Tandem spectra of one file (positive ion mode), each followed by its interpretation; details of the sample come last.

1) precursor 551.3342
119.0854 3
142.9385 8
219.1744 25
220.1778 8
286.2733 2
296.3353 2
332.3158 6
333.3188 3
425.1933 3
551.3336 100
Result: Tentative composition C32H48NaO6+. Retention 8.1 min.
Fragment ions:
  119.0854 = C9H11+
  219.1744 = C15H23O+
  425.1933 = C23H30NaO6+
  551.3336 = C32H48NaO6+ (precursor)

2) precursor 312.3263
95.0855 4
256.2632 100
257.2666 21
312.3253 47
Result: Tentatively N-ethyloctadecanamide, CCCCCCCCCCCCCCCCCC(=O)NCC or a related isomer (C20H41NO, [M+H]+). Retention 8.2 min.
Fragment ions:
  95.0855 = C7H11+
  256.2632 = C16H34NO+ (C4H8 lost)
  312.3253 = C20H42NO+ (precursor)

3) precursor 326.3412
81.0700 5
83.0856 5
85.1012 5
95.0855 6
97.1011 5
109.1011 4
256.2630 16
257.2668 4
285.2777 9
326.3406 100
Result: Ion C21H44NO+, likely [M+H]+ of C21H43NO; structure open. Retention 8.2 min.
Fragment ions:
  81.0700 = C6H9+
  83.0856 = C6H11+
  85.1012 = C6H13+
  95.0855 = C7H11+
  97.1011 = C7H13+
  109.1011 = C8H13+
  256.2630 = C16H34NO+ (C5H10 lost)
  326.3406 = C21H44NO+ (precursor)
Chance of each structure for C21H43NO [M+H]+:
  0.21 amylamine-C16:0, CCCCCCCCCCCCCCCC(=O)NCCCCC
  0.79 none of these

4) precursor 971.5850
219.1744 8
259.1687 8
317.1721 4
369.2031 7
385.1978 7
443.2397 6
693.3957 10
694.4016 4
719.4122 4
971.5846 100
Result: Unassigned. Retention 8.3 min.

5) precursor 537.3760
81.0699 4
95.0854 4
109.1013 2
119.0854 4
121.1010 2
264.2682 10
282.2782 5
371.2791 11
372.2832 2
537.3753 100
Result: Low-mass fragments fit 119.0854 C9H11+, 109.1013 C8H13+, 95.0854 C7H11+, 81.0699 C6H9+. Retention 8.3 min.

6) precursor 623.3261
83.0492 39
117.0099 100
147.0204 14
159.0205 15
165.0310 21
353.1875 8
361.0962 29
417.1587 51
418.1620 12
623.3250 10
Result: Low-mass fragments fit 83.0492 C5H7O+. Retention 8.3 min.

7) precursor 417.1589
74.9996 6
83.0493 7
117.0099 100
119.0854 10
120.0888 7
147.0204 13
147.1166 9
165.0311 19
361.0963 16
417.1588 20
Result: Tentatively CC(C)(C)c1ccc(OP2OCC3(COP(O)OC3)CO2)c(C(C)(C)C)c1 or a related isomer (C19H30O6P2, [M+H]+). Retention 8.3 min.
Fragment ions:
  83.0493 = C5H7O+
  119.0854 = C9H11+
  147.0204 = C5H8O3P+
  147.1166 = C11H15+
  361.0963 = C15H23O6P2+ (C4H8 lost)
  417.1588 = C19H31O6P2+ (precursor)
Chance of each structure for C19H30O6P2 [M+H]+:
  0.42 CC(C)(C)c1ccc(OP2OCC3(COP(O)OC3)CO2)c(C(C)(C)C)c1
  0.03 CCCCOP1OCC2(CO1)COP(Oc1ccc(C(C)(C)C)cc1)OC2 (in silico)
  0.55 none of these

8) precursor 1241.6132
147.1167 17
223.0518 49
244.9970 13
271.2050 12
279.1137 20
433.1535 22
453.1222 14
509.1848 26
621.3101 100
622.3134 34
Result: Possibly a dimer of the ion at 621.3101. Low-mass fragments fit 147.1167 C11H15+. Retention 8.3 min.

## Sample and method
The study covers: Homo sapiens, Propionibacterium acnes
Mass spectrometer: Q Exactive
Preparation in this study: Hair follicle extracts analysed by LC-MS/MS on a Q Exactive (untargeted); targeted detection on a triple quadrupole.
Project: hair follicles propimycin detection
Keywords: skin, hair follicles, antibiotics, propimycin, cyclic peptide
